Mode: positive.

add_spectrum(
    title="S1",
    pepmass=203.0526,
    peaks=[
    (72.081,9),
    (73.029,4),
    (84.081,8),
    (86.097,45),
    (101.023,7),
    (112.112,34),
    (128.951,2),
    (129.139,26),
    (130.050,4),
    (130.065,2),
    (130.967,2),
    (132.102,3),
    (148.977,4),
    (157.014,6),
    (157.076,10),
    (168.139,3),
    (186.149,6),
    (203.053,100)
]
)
By mass alone: 157.076 C10H9N2+, 157.014 C6H5O5+, 130.050 C5H8NO3+, 73.029 C3H5O2+. RT 1.9 min.

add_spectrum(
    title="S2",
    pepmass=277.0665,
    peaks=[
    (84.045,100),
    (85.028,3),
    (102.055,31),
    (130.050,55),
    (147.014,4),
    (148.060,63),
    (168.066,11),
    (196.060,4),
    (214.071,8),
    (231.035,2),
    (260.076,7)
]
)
Tentative formulas, best first: C9H13N2O8+ (79% of fragment height). Top candidate: [M+H]+ of C9H12N2O8. Under C9H13N2O8+: assigned ions: 168.066 C8H10NO3+, 148.060 C5H10NO4+, 130.050 C5H8NO3+, 102.055 C4H8NO2+, 84.045 C4H6NO+. RT 1.9 min.

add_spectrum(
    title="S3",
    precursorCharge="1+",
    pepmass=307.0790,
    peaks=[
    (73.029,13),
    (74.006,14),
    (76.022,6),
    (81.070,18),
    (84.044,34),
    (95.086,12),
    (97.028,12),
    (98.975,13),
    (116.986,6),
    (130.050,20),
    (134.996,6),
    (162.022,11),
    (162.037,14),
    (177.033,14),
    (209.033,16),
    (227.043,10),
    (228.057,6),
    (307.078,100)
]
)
By mass alone: 130.050 C5H8NO3+, 97.028 C5H5O2+, 95.086 C7H11+, 84.044 C4H6NO+, 81.070 C6H9+, 73.029 C3H5O2+. Possible markers: 84.044 (glutamate or glutamine fragment). RT 2.0 min.

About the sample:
Organism: Solanum lycopersicum
Mass spectrometer: Q Exactive
Time: 48h
Material: Seedling
Extract: methanol-water (1:1)
Method: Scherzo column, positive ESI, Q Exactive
Data set: Tomato Endophyte Positive Mode
Keywords: Tomato, Endophyte
